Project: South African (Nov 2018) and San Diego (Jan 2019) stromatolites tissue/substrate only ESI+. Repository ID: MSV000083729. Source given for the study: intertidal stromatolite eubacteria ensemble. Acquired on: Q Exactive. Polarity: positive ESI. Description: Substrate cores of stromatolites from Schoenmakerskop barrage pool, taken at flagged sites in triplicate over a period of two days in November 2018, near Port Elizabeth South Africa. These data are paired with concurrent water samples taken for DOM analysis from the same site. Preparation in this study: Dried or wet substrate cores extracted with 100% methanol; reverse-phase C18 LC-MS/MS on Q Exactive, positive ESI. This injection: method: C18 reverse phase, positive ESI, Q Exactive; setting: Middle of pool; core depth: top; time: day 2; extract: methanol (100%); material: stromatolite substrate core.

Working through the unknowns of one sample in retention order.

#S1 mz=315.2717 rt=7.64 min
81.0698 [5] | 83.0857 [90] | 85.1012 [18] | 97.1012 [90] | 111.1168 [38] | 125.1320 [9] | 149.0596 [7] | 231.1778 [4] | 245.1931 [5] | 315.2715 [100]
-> Low-mass fragments fit 125.1320 C9H17+, 111.1168 C8H15+, 97.1012 C7H13+, 85.1012 C6H13+, 83.0857 C6H11+, 81.0698 C6H9+. Ranked ion formulas (unconfirmed): C19H39OS+ (83% of fragment height). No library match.

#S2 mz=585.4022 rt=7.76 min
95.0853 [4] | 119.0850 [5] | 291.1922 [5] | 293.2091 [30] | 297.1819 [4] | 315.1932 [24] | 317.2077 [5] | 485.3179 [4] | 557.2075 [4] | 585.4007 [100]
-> Low-mass fragments fit 119.0850 C9H11+, 95.0853 C7H11+. No formula scored well. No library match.

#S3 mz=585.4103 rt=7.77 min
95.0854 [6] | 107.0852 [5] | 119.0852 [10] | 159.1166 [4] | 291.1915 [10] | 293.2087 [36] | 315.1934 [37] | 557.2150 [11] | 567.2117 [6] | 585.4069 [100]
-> Possibly a dimer of the ion at 293.2087. Low-mass fragments fit 159.1166 C12H15+, 119.0852 C9H11+, 107.0852 C8H11+, 95.0854 C7H11+. No formula scored well. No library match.

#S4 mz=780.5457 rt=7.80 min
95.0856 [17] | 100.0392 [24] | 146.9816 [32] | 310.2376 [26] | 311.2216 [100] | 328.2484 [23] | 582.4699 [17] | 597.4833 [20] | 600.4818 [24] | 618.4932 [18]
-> A weak lead: Hex2Cer 28:0;O2, C40H77NO13, [M+H]+.
Peak assignments: 95.0856 C7H11+; 100.0392 C4H6NO2+; 310.2376 C18H32NO3+; 311.2216 C18H31O4+; 328.2484 C18H34NO4+; 600.4818 C34H66NO7+; 618.4932 C34H68NO8+

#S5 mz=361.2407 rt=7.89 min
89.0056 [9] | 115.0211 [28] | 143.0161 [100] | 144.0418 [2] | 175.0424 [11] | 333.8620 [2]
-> [M+H]+ of C19H36O4S; a weak lead is methyl 3-(3-dodecoxy-3-oxopropyl)sulfanylpropanoate, CCCCCCCCCCCCOC(=O)CCSCCC(=O)OC or something close to it.
Peak assignments: 89.0056 C3H5OS+; 115.0211 C5H7OS+; 143.0161 C6H7O2S+; 175.0424 C7H11O3S+
Chance of each structure for C19H36O4S [M+H]+: methyl 3-(3-dodecoxy-3-oxopropyl)sulfanylpropanoate, CCCCCCCCCCCCOC(=O)CCSCCC(=O)OC 0.51; 3-(3-oxo-3-tridecoxypropyl)sulfanylpropanoic acid, CCCCCCCCCCCCCOC(=O)CCSCCC(=O)O 0.04; other 0.45

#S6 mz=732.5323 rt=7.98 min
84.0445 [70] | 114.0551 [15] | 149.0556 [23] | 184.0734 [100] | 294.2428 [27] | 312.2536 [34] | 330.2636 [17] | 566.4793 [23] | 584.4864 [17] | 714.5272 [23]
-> Low-mass fragments fit 114.0551 C5H8NO2+, 84.0445 C4H6NO+. Ranked ion formulas (unconfirmed): C36H75N3NaO10+ (91% of fragment height). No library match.

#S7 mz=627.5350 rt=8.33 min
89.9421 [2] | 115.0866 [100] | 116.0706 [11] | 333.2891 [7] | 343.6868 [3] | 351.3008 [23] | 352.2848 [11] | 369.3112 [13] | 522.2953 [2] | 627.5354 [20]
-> Low-mass fragments fit 116.0706 C5H10NO2+, 115.0866 C5H11N2O+. No formula scored well. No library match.

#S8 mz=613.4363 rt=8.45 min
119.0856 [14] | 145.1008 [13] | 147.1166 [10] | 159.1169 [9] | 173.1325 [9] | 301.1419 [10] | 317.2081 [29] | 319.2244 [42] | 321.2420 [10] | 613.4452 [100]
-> Low-mass fragments fit 173.1325 C13H17+, 159.1169 C12H15+, 147.1166 C11H15+, 145.1008 C11H13+, 119.0856 C9H11+. No formula scored well. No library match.

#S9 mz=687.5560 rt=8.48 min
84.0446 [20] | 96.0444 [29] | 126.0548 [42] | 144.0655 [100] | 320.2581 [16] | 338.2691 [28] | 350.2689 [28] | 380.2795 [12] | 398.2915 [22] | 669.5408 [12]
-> Ion C38H75N2O8+, likely [M+H]+ of C38H74N2O8; structure open.
Peak assignments: 84.0446 C4H6NO+; 96.0444 C5H6NO+; 126.0548 C6H8NO2+; 144.0655 C6H10NO3+; 320.2581 C20H34NO2+; 338.2691 C20H36NO3+; 350.2689 C21H36NO3+; 398.2915 C22H40NO5+; 669.5408 C38H73N2O7+ (H2O lost)
Chance of each structure for C38H74N2O8 [M+H]+: CC(C)CCCCCCCCCCC(O)CC(=O)NC1C(O)OC(CO)C(O)C1NC(=O)CC(O)CCCCCCCCCCC(C)C (in silico) 0.06; CCCCCCCCCCCCCC(O)CC(=O)NC1C(O)OC(CO)C(O)C1NC(=O)CC(O)CCCCCCCCCCCCC (in silico) 0.05; other 0.89

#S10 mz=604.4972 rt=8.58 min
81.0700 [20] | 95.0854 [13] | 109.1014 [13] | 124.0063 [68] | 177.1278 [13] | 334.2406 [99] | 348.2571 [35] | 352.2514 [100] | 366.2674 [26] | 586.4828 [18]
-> Ion C34H70NO5S+, likely [M+H]+ of C34H69NO5S; structure open. Likely class: Fatty Acyls.
Peak assignments: 81.0700 C6H9+; 95.0854 C7H11+; 109.1014 C8H13+; 124.0063 C2H6NO3S+; 177.1278 C12H17O+; 334.2406 C17H36NO3S+; 348.2571 C18H38NO3S+; 352.2514 C17H38NO4S+; 366.2674 C18H40NO4S+
Chance of each structure for C34H69NO5S [M+H]+: 2-(heptadecanoylamino)-3-hydroxyheptadecane-1-sulfonic acid, CCCCCCCCCCCCCCCCC(=O)NC(CS(=O)(=O)O)C(O)CCCCCCCCCCCCCC 0.16; other 0.84

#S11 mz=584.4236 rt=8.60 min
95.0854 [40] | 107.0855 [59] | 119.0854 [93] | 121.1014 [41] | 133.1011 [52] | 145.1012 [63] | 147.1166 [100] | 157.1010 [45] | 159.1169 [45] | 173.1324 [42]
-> Low-mass fragments fit 173.1324 C13H17+, 159.1169 C12H15+, 157.1010 C12H13+, 147.1166 C11H15+, 145.1012 C11H13+, 133.1011 C10H13+, 121.1014 C9H13+, 119.0854 C9H11+, 107.0855 C8H11+, 95.0854 C7H11+. No formula scored well. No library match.

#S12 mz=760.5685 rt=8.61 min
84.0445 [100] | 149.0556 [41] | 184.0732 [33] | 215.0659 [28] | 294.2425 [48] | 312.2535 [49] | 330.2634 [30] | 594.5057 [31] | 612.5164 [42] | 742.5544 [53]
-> Low-mass fragments fit 84.0445 C4H6NO+. No formula scored well. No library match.

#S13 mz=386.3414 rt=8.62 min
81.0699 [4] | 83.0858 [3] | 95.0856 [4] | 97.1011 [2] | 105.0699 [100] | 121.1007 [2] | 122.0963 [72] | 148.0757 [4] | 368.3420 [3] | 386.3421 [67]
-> A weak lead: FA 18:1 amide of phenethylamine, C26H43NO, [M+H]+.
Peak assignments: 81.0699 C6H9+; 95.0856 C7H11+; 105.0699 C8H9+; 122.0963 C8H12N+; 386.3421 C26H44NO+ precursor

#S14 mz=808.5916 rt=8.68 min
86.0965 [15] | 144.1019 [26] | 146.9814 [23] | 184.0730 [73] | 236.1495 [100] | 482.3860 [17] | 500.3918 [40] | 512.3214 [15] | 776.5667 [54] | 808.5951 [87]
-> Losses from the precursor: CH4O to 776.5667. Low-mass fragments fit 144.1019 C7H14NO2+, 86.0965 C5H12N+. No formula scored well. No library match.

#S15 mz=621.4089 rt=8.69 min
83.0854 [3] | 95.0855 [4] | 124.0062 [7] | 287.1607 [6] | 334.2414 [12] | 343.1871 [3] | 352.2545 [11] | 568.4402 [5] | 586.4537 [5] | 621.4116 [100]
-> Low-mass fragments fit 95.0855 C7H11+, 83.0854 C6H11+. No formula scored well. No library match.
